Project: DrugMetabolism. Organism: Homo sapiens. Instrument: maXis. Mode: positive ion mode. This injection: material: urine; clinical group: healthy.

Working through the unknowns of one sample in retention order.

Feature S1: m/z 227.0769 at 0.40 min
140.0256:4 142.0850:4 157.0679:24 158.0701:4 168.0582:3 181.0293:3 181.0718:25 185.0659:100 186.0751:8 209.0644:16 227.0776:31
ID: [M+H]+ of C8H10N4O4, probably 5-Acetylamino-6-formylamino-3-methyluracil, CC(=O)Nc1c(NC=O)[nH]c(=O)n(C)c1=O. Class: Organonitrogen compounds. (p = 0.77).
Structure candidates for C8H10N4O4 [M+H]+, most likely first: 5-Acetylamino-6-formylamino-3-methyluracil, CC(=O)Nc1c(NC=O)[nH]c(=O)n(C)c1=O (0.77) | not listed (0.23)
Peak assignments: 181.0718 C7H9N4O2+ (CH2O2 lost) | 185.0659 C6H9N4O3+ (C2H2O lost) | 209.0644 C8H9N4O3+ (H2O lost) | 227.0776 C8H11N4O4+ precursor

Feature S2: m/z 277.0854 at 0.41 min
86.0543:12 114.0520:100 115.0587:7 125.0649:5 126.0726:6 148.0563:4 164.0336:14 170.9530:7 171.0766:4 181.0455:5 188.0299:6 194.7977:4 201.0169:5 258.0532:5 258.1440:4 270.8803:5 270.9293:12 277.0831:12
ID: Ion formula probably C10H17N2O5S+. This scan alone may not settle the call.

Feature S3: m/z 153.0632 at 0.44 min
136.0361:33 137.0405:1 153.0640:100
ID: Ion formula probably C5H10N2NaO2+. This scan alone may not settle the call. (p = 0.79).
Peak assignments: 136.0361 C5H7NNaO2+ (NH3 lost) | 153.0640 C5H10N2NaO2+ precursor

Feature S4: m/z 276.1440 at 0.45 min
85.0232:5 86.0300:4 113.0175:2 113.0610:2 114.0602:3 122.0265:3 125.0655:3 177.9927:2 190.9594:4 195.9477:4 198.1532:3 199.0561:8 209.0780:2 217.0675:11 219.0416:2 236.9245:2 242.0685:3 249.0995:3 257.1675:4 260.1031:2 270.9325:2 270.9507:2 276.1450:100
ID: Ion formula probably C12H22NO6+. This scan alone may not settle the call.

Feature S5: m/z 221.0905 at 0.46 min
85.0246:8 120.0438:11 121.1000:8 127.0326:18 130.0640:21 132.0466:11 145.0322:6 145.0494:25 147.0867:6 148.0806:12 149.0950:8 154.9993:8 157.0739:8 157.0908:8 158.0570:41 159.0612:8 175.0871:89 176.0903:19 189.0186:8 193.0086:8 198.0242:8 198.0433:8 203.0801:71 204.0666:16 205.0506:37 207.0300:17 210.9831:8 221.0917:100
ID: Ion formula probably C11H13N2O3+. (p = 0.53).
Peak assignments: 120.0438 C7H6NO+ | 121.1000 C9H13+ (C2N2O3 lost) | 130.0640 C9H8N+ (C2H5NO3 lost) | 149.0950 C10H13O+ (CN2O2 lost) | 157.0739 C10H9N2+ (CH2O2 + H2O lost) | 175.0871 C10H11N2O+ (CH2O2 lost) | 203.0801 C11H11N2O2+ (H2O lost) | 204.0666 C11H10NO3+ (NH3 lost) | 221.0917 C11H13N2O3+ precursor

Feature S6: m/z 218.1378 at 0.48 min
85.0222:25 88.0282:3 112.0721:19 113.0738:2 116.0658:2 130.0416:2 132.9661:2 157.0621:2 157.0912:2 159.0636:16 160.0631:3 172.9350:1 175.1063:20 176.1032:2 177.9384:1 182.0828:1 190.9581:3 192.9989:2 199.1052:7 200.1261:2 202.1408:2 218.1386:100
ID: Composition C10H20NO4+; not identified further.

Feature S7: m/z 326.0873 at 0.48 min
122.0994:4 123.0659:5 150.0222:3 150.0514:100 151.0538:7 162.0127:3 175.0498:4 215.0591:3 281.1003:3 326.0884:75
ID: Composition C14H16NO8+; not identified further. Class: Organooxygen compounds. This scan alone may not settle the call. (p = 0.97).
Peak assignments: 123.0659 C4H11O4+ | 326.0884 C14H16NO8+ precursor

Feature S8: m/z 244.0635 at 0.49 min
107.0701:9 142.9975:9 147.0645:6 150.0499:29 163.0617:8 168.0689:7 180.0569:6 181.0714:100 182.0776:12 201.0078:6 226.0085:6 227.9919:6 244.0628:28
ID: Formula candidates: C10H14NO4S+ (score 0.38, explains 68%).

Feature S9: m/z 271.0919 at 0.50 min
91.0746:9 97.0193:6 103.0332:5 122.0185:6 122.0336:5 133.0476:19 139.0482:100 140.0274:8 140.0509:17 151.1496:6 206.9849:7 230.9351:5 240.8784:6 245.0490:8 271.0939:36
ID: Ion C11H15N2O6+, likely [M+H]+ of C11H14N2O6; structure open. This scan alone may not settle the call. (p = 0.80).
Structure candidates for C11H14N2O6 [M+H]+, most likely first: 1 Beta-ribofuranosylpyridin-4-one 3-carboxamide, NC(=O)c1cn(C2OC(CO)C(O)C2O)ccc1=O (0.13) | NC(=O)c1cccn(C2OC(CO)C(O)C2O)c1=O (0.05) | not listed (0.82)
Peak assignments: 91.0746 C4H11O2+ | 133.0476 C5H9O4+ | 139.0482 C6H7N2O2+ | 271.0939 C11H15N2O6+ precursor

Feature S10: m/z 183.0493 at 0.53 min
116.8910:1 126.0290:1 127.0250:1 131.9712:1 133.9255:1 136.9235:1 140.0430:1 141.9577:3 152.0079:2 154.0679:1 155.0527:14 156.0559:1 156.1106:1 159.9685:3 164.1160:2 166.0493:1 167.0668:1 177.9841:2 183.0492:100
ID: Ion formula probably C6H7N4O3+. This scan alone may not settle the call.

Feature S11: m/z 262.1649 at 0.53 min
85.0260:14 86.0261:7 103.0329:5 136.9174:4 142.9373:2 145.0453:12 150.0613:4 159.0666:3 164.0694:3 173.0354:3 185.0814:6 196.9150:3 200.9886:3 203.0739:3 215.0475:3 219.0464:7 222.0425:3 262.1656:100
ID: Composition C12H24NO5+; not identified further. This scan alone may not settle the call.

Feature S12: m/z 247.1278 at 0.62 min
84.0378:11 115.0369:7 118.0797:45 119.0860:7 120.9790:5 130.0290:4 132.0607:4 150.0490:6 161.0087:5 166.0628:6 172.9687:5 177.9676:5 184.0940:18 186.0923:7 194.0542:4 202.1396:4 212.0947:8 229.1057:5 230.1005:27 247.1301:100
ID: Composition C10H19N2O5+; not identified further. This scan alone may not settle the call.

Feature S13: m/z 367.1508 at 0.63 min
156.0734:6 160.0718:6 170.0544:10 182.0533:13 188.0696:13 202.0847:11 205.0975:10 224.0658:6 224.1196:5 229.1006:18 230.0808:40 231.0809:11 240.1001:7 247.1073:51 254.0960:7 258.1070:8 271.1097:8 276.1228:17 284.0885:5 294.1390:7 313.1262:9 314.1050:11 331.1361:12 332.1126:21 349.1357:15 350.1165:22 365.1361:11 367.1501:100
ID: [M+H]+ of C17H22N2O7; a weak lead is Tryptophan 2-C-mannoside, NC(Cc1c(C2OC(CO)C(O)C(O)C2O)[nH]c2ccccc12)C(=O)O or something close to it. (p = 0.64).
Structure candidates for C17H22N2O7 [M+H]+, most likely first: Tryptophan 2-C-mannoside, NC(Cc1c(C2OC(CO)C(O)C(O)C2O)[nH]c2ccccc12)C(=O)O (0.39) | O=C(O)C1Cc2c([nH]c3ccccc23)C(C(O)C(O)C(O)C(O)CO)N1 (0.09) | not listed (0.52)
Peak assignments: 188.0696 C11H10NO2+ | 202.0847 C12H12NO2+ | 205.0975 C11H13N2O2+ | 229.1006 C6H17N2O7+ | 230.0808 C13H12NO3+ | 240.1001 C15H14NO2+ | 247.1073 C13H15N2O3+ | 276.1228 C15H18NO4+ (C2H5NO3 lost) | 284.0885 C16H14NO4+ (CH9NO3 lost) | 313.1262 C15H21O7+ (C2H2N2 lost) | 332.1126 C17H18NO6+ (H2O + NH3 lost) | 349.1357 C17H21N2O6+ (H2O lost) | 367.1501 C17H23N2O7+ precursor

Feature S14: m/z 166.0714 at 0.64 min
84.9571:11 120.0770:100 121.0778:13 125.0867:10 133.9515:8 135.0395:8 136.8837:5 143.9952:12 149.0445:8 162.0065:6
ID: Formula candidates: C5H12NO5+ (score 0.21, explains 35%).

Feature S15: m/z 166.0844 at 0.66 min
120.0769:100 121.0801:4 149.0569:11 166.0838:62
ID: Formula candidates: C7H13NNaO2+ (score 0.11, explains 60%). Mass differences fit NH3 to 149.0569.

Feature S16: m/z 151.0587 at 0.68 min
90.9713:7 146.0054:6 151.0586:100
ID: Ion formula probably C5H11O5+. Possibly formed in the source.

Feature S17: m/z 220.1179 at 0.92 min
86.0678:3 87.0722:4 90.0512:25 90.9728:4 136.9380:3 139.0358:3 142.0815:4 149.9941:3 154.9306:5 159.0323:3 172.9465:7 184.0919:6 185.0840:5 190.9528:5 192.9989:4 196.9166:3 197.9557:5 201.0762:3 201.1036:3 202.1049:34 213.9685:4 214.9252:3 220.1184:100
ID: [M+H]+ of C9H17NO5; a weak lead is pantothenic acid, CC(C)(CO)C(O)C(=O)NCCC(=O)O or something close to it.

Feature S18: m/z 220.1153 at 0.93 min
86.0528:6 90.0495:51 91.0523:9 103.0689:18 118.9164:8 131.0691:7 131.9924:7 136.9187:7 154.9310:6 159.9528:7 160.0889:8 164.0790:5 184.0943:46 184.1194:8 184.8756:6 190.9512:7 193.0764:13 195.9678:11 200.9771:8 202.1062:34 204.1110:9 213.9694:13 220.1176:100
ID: Composition C9H18NO5+; not identified further. This scan alone may not settle the call.

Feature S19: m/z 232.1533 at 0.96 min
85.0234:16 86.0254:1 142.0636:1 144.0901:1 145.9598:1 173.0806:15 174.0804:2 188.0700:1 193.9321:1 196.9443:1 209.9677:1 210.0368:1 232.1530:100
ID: Composition C11H22NO4+; not identified further.
